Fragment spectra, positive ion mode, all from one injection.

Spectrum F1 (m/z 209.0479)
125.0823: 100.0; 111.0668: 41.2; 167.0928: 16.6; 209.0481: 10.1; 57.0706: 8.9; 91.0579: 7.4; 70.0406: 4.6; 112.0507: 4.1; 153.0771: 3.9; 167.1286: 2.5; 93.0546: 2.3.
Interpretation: Reads as metal adduct ion. This scan alone may not settle the call. Retention 15.9 min.

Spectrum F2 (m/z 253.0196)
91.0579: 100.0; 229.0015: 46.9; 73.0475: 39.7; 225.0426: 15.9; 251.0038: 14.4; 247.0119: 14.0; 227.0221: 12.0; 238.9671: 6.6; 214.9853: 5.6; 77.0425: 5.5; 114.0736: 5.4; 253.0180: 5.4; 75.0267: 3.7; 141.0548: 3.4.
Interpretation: Probably not a sample metabolite as such: iron adduct ion, FeC7H17O4S+. Retention 16.0 min.

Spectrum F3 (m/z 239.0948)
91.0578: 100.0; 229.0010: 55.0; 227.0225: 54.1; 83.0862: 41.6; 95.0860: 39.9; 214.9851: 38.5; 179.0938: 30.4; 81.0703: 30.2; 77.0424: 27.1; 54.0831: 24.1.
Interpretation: Mass differences fit C6H10O5 to 77.0424. By mass alone: 95.0860 C7H11+, 83.0862 C6H11+, 81.0703 C6H9+. Formula: undetermined. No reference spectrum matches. Retention 16.0 min.

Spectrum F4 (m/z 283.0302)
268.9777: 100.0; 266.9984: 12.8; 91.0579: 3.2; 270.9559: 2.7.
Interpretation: Reads as inorganic or metal-containing ion. Retention 16.0 min.

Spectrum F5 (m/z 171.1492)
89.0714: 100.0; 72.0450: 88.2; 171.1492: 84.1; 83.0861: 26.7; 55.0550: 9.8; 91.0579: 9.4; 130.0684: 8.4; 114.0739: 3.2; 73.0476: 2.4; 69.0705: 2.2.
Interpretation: Ion C9H19N2O+, likely [M+H]+ of C9H18N2O; structure open. Retention 16.0 min.
Possible structures for C9H18N2O [M+H]+ (probability): 15% 3-Cyclohexyl-1,1-dimethylurea, CN(C)C(=O)NC1CCCCC1 | 85% other
Peak formulas, by exact mass: 171.1492 = precursor | 89.0714 = C3H9N2O+ (C6H10 lost) | 83.0861 = C6H11+ (C3H8N2O lost) | 72.0450 = C3H6NO+ (C6H13N lost) | 55.0550 = C4H7+ (C5H12N2O lost)

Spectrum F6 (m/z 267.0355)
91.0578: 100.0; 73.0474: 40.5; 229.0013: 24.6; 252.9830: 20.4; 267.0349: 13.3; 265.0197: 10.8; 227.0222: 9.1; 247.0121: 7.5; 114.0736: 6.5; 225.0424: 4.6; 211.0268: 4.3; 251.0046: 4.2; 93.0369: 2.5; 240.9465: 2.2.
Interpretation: Reads as metal adduct ion. This scan alone may not settle the call. Retention 16.0 min.

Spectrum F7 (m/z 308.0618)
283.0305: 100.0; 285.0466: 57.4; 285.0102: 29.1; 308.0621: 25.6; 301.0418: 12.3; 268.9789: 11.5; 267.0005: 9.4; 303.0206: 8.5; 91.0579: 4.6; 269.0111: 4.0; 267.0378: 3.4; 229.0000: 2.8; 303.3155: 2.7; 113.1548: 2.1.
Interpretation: Reads as metal adduct ion. Retention 16.0 min.

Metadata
Instrument: Q Exactive HF
Preparation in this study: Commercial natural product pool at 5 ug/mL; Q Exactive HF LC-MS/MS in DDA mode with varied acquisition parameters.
Sample: method: DDA, AGC target 5E6; material: commercial natural products pool; dose: 5 ug/mL
Data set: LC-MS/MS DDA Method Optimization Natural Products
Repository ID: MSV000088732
